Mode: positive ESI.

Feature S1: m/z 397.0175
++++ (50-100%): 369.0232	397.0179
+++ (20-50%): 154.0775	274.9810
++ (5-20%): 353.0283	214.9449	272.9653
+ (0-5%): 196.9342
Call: Mass differences fit CO to 369.0232, CO2 to 353.0283. Tentative formulas, best first: C19H14BrN2O3+, score 0.12. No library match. RT = 4.8 min

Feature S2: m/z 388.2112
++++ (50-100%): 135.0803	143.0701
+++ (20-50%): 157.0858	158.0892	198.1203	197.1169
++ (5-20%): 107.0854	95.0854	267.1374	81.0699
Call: Ion formula probably C22H30NO5+. Estimated probability 0.60. RT = 4.5 min.
Peak assignments: 81.0699 = C6H9+; 95.0854 = C7H11+; 107.0854 = C8H11+; 135.0803 = C9H11O+; 143.0701 = C7H11O3+; 157.0858 = C8H13O3+; 197.1169 = C11H17O3+; 267.1374 = C18H19O2+

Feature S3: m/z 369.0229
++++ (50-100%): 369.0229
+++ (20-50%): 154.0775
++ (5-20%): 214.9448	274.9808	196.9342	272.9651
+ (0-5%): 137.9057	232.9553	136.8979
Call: Reads as inorganic or metal-containing ion. Estimated probability 0.80. RT = 4.9 min

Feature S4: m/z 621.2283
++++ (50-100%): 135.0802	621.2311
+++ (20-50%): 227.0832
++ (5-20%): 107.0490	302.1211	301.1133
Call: Tentative formulas, best first: C32H38NaO11+, score 0.51. If right, neutral C32H38O11, [M+Na]+. If C32H38NaO11+: peaks explained: 301.1133 C10H21O10+, 135.0802 C9H11O+, 107.0490 C7H7O+. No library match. RT = 4.9 min

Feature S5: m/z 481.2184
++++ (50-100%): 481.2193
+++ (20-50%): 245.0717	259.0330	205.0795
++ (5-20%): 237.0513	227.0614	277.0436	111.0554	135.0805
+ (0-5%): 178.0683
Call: Composition C26H34NaO7+; not identified further. This ion alone may not settle the call. RT = 4.2 min

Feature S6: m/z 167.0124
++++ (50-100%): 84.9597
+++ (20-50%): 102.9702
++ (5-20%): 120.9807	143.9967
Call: Reads as inorganic or metal-containing ion. Estimated probability 0.80. RT = 4.3 min

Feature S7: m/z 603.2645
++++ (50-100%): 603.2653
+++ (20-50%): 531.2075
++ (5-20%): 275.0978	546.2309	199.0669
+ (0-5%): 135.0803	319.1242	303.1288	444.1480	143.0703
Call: Ion formula probably C28H43O14+. This ion alone may not settle the call. Estimated probability 0.63. RT = 4.6 min.
Peak assignments: 135.0803 = C9H11O+; 143.0703 = C7H11O3+; 275.0978 = C8H19O10+; 303.1288 = C10H23O10+; 319.1242 = C10H23O11+; 531.2075 = C24H35O13+ loss of C4H8O; 546.2309 = C25H38O13+•; 603.2653 = C28H43O14+ precursor

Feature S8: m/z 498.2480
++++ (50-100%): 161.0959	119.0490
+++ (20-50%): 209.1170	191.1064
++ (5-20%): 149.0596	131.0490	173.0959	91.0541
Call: Likely formula C28H32O7 ([M+NH4]+, ion C28H36NO7+). Likely class: Benzene and substituted derivatives. A better scan would help confirm this. Estimated probability 0.83. RT = 4.7 min.
Chance of each structure for C28H32O7 [M+NH4]+: 0.17 CC(C)(c1ccc(OCC(O)CO)cc1)c1ccc(OCC(O)COC(=O)c2ccccc2)cc1 (in silico); 0.83 other
Peak assignments: 91.0541 = C7H7+; 119.0490 = C8H7O+; 131.0490 = C9H7O+; 149.0596 = C9H9O2+; 161.0959 = C11H13O+; 173.0959 = C12H13O+; 191.1064 = C12H15O2+; 209.1170 = C12H17O3+

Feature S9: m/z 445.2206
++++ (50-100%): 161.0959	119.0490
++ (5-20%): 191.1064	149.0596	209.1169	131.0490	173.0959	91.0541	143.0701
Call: Likely formula C25H32O7 ([M+H]+, ion C25H33O7+). Likely class: Benzene and substituted derivatives. Estimated probability 0.79. RT = 4.4 min.
Chance of each structure for C25H32O7 [M+H]+: 0.11 C=C(C)C(=O)OCC(O)COc1ccc(C(C)(C)c2ccc(OCC(O)CO)cc2)cc1 (in silico); 0.07 CC(C)(c1ccc(OCC(O)COCOCC2CO2)cc1)c1ccc(OCC2CO2)cc1; 0.03 C=CC(=O)OCC(O)COc1ccc(C(C)(C)c2ccc(OCC(O)COC)cc2)cc1; 0.79 other
Peak assignments: 91.0541 = C7H7+; 119.0490 = C8H7O+; 131.0490 = C9H7O+; 143.0701 = C7H11O3+; 149.0596 = C9H9O2+; 161.0959 = C11H13O+; 173.0959 = C12H13O+; 191.1064 = C12H15O2+; 209.1169 = C12H17O3+

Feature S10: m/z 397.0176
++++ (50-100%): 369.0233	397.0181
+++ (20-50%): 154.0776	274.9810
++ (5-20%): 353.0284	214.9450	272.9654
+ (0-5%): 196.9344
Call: Mass differences fit CO to 369.0233, CO2 to 353.0284. Tentative formulas, best first: C19H14BrN2O3+, score 0.12. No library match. RT = 4.2 min

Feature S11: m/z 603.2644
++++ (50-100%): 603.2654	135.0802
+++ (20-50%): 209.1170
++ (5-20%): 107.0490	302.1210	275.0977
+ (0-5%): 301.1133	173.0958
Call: Tentative formulas, best first: C28H43O14+, score 0.55. If right, neutral C28H42O14, [M+H]+. If C28H43O14+: fragment formulas: 301.1133 C10H21O10+, 275.0977 C8H19O10+, 209.1170 C12H17O3+, 173.0958 C12H13O+, 135.0802 C9H11O+, 107.0490 C7H7O+. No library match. RT = 4.3 min

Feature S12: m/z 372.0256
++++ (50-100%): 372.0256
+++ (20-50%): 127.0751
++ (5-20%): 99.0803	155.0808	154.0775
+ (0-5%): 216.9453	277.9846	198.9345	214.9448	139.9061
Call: Reads as inorganic or metal-containing ion. A better scan would help confirm this. Estimated probability 0.77. RT = 4.7 min

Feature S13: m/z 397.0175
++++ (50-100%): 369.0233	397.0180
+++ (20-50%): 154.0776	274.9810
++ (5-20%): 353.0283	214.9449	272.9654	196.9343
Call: Mass differences fit CO to 369.0233, CO2 to 353.0283. Tentative formulas, best first: C19H14BrN2O3+, score 0.12. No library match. RT = 4.4 min

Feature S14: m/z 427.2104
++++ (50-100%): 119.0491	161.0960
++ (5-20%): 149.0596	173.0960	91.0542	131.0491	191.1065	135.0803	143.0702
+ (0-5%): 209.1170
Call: Likely formula C25H30O6 ([M+H]+, ion C25H31O6+). Likely class: Benzene and substituted derivatives. Estimated probability 0.75. RT = 4.4 min.
Peak assignments: 91.0542 = C7H7+; 119.0491 = C8H7O+; 131.0491 = C9H7O+; 135.0803 = C9H11O+; 143.0702 = C7H11O3+; 149.0596 = C9H9O2+; 161.0960 = C11H13O+; 173.0960 = C12H13O+; 191.1065 = C12H15O2+; 209.1170 = C12H17O3+

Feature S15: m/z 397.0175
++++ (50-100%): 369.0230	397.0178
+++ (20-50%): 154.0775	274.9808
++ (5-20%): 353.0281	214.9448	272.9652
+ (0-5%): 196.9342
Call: Mass differences fit CO to 369.0230, CO2 to 353.0281. Tentative formulas, best first: C19H14BrN2O3+, score 0.12. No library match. RT = 4.6 min

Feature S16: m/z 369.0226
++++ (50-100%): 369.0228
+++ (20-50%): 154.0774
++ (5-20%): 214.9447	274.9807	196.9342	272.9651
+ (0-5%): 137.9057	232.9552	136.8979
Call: Reads as inorganic or metal-containing ion. Estimated probability 0.80. RT = 4.4 min

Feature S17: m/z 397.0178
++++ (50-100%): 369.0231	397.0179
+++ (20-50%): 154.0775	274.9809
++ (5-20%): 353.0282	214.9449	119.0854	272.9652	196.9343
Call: Mass differences fit CO to 369.0231, CO2 to 353.0282. By mass alone: 119.0854 C9H11+. No confident formula. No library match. RT = 4.5 min

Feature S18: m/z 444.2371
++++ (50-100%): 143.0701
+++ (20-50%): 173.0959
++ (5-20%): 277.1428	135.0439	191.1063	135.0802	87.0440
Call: [M+NH4]+ of C25H30O6, probably C=C(C)C(=O)OCC(O)COc1ccc(C(C)(C)c2ccc(OCC3CO3)cc2)cc1. Likely class: Benzene and substituted derivatives. Estimated probability 0.71. RT = 4.6 min.
Chance of each structure for C25H30O6 [M+NH4]+: 0.71 C=C(C)C(=O)OCC(O)COc1ccc(C(C)(C)c2ccc(OCC3CO3)cc2)cc1; 0.29 other
Peak assignments: 87.0440 = C4H7O2+ (piece *OC(=O)C(=C)C); 135.0439 = C8H7O2+; 135.0802 = C9H11O+; 143.0701 = C7H11O3+ (piece *CC(O)COC(=O)C(=C)C); 173.0959 = C12H13O+; 191.1063 = C12H15O2+ (piece *C(C)(C)c1ccc(OCC2CO2)cc1); 277.1428 = C16H21O4+ (piece *C(C)(C)c1ccc(OCC(O)COC(=O)C(=C)C)cc1)

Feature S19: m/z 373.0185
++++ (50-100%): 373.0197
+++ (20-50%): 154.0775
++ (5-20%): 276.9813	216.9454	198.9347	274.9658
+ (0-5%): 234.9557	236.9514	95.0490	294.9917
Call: Reads as inorganic or metal-containing ion. Estimated probability 0.80. RT = 4.6 min

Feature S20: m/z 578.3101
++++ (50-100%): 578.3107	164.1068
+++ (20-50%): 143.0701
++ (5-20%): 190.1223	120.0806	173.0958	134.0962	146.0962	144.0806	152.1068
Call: Tentative formulas, best first: C34H44NO7+, score 0.72; C27H49NO10P+, score 0.22. If C34H44NO7+: main product ions: 190.1223 C12H16NO+, 173.0958 C12H13O+, 164.1068 C10H14NO+, 152.1068 C9H14NO+, 146.0962 C10H12N+, 144.0806 C10H10N+, 143.0701 C7H11O3+, 134.0962 C9H12N+, 120.0806 C8H10N+. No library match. RT = 5.0 min

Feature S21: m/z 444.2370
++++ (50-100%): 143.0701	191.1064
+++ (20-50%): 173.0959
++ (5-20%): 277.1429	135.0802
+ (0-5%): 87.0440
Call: [M+NH4]+ of C25H30O6, probably C=C(C)C(=O)OCC(O)COc1ccc(C(C)(C)c2ccc(OCC3CO3)cc2)cc1. Likely class: Benzene and substituted derivatives. Estimated probability 0.73. RT = 4.9 min.
Chance of each structure for C25H30O6 [M+NH4]+: 0.73 C=C(C)C(=O)OCC(O)COc1ccc(C(C)(C)c2ccc(OCC3CO3)cc2)cc1; 0.27 other
Peak assignments: 87.0440 = C4H7O2+ (piece *OC(=O)C(=C)C); 135.0802 = C9H11O+; 143.0701 = C7H11O3+ (piece *CC(O)COC(=O)C(=C)C); 173.0959 = C12H13O+; 191.1064 = C12H15O2+ (piece *C(C)(C)c1ccc(OCC2CO2)cc1); 277.1429 = C16H21O4+ (piece *C(C)(C)c1ccc(OCC(O)COC(=O)C(=C)C)cc1)

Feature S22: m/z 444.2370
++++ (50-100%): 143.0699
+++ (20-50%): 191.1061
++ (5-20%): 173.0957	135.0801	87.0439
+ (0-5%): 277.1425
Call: [M+NH4]+ of C25H30O6, probably C=C(C)C(=O)OCC(O)COc1ccc(C(C)(C)c2ccc(OCC3CO3)cc2)cc1. Estimated probability 0.73. RT = 5.0 min.
Chance of each structure for C25H30O6 [M+NH4]+: 0.73 C=C(C)C(=O)OCC(O)COc1ccc(C(C)(C)c2ccc(OCC3CO3)cc2)cc1; 0.27 other
Peak assignments: 87.0439 = C4H7O2+ (piece *OC(=O)C(=C)C); 135.0801 = C9H11O+; 143.0699 = C7H11O3+ (piece *CC(O)COC(=O)C(=C)C); 173.0957 = C12H13O+; 191.1061 = C12H15O2+ (piece *C(C)(C)c1ccc(OCC2CO2)cc1); 277.1425 = C16H21O4+ (piece *C(C)(C)c1ccc(OCC(O)COC(=O)C(=C)C)cc1)

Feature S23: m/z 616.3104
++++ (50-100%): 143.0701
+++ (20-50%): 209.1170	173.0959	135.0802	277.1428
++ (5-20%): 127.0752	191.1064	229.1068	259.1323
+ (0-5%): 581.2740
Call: Likely formula C33H42O10 ([M+NH4]+, ion C33H46NO10+). Likely class: Benzene and substituted derivatives. A better scan would help confirm this. Estimated probability 0.88. RT = 4.9 min.
Peak assignments: 127.0752 = C7H11O2+; 135.0802 = C9H11O+; 143.0701 = C7H11O3+; 173.0959 = C12H13O+; 191.1064 = C12H15O2+; 209.1170 = C12H17O3+; 229.1068 = C11H17O5+; 259.1323 = C16H19O3+; 277.1428 = C16H21O4+; 581.2740 = C33H41O9+ loss of H2O + NH3

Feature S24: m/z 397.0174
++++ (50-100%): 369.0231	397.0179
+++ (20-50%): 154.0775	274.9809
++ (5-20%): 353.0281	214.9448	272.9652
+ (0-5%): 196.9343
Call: Mass differences fit CO to 369.0231, CO2 to 353.0281. Tentative formulas, best first: C19H14BrN2O3+, score 0.12. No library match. RT = 4.7 min

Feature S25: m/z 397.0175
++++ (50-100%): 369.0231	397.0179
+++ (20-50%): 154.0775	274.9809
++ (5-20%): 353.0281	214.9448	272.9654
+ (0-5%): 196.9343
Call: Mass differences fit CO to 369.0231, CO2 to 353.0281. Tentative formulas, best first: C19H14BrN2O3+, score 0.12. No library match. RT = 4.9 min

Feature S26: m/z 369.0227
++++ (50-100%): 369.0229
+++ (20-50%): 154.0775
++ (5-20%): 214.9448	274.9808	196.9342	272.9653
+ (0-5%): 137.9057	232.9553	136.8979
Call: Reads as inorganic or metal-containing ion. Estimated probability 0.80. RT = 4.3 min

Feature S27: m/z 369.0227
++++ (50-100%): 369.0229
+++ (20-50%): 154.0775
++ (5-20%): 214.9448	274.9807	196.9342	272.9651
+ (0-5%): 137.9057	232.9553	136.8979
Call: Reads as inorganic or metal-containing ion. Estimated probability 0.80. RT = 4.7 min

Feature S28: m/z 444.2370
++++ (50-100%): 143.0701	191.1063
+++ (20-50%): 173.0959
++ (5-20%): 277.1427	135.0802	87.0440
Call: [M+NH4]+ of C25H30O6, probably C=C(C)C(=O)OCC(O)COc1ccc(C(C)(C)c2ccc(OCC3CO3)cc2)cc1. Likely class: Benzene and substituted derivatives. Estimated probability 0.73. RT = 4.8 min.
Chance of each structure for C25H30O6 [M+NH4]+: 0.73 C=C(C)C(=O)OCC(O)COc1ccc(C(C)(C)c2ccc(OCC3CO3)cc2)cc1; 0.27 other
Peak assignments: 87.0440 = C4H7O2+ (piece *OC(=O)C(=C)C); 135.0802 = C9H11O+; 143.0701 = C7H11O3+ (piece *CC(O)COC(=O)C(=C)C); 173.0959 = C12H13O+; 191.1063 = C12H15O2+ (piece *C(C)(C)c1ccc(OCC2CO2)cc1); 277.1427 = C16H21O4+ (piece *C(C)(C)c1ccc(OCC(O)COC(=O)C(=C)C)cc1)

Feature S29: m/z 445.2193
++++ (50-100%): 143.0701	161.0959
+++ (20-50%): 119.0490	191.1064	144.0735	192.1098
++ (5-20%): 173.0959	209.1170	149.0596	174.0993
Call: Likely formula C25H32O7 ([M+H]+, ion C25H33O7+). Estimated probability 0.76. RT = 4.4 min.
Chance of each structure for C25H32O7 [M+H]+: 0.11 C=C(C)C(=O)OCC(O)COc1ccc(C(C)(C)c2ccc(OCC(O)CO)cc2)cc1 (in silico); 0.07 CC(C)(c1ccc(OCC(O)COCOCC2CO2)cc1)c1ccc(OCC2CO2)cc1; 0.03 C=CC(=O)OCC(O)COc1ccc(C(C)(C)c2ccc(OCC(O)COC)cc2)cc1; 0.79 other
Peak assignments: 119.0490 = C8H7O+; 143.0701 = C7H11O3+; 149.0596 = C9H9O2+; 161.0959 = C11H13O+; 173.0959 = C12H13O+; 191.1064 = C12H15O2+; 209.1170 = C12H17O3+

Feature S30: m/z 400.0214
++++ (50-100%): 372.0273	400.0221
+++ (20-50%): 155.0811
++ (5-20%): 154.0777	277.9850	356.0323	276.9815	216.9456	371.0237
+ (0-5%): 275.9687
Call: Mass differences fit CO to 372.0273, CO2 to 356.0323. No confident formula. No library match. RT = 4.2 min

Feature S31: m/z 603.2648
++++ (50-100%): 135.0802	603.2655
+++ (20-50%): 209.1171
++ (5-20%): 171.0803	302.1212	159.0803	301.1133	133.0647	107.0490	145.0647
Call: Tentative formulas, best first: C28H43O14+, score 0.23. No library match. RT = 4.2 min

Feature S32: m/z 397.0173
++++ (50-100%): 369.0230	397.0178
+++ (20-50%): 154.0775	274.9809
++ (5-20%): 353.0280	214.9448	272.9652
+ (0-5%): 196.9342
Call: Mass differences fit CO to 369.0230, CO2 to 353.0280. Tentative formulas, best first: C19H14BrN2O3+, score 0.13. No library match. RT = 4.3 min

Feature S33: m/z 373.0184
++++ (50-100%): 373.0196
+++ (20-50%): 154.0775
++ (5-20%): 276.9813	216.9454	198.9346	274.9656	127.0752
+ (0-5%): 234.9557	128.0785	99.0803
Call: Reads as inorganic or metal-containing ion. Estimated probability 0.80. RT = 4.7 min

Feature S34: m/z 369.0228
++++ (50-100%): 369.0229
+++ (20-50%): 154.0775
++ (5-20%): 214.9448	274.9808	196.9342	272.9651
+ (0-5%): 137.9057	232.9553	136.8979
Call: Reads as inorganic or metal-containing ion. Estimated probability 0.80. RT = 4.6 min

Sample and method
Organism: Homo sapiens
Mass spectrometer: Q Exactive
Run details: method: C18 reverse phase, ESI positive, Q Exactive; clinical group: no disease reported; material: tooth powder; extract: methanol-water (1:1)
Project: phase2 1000 teeth
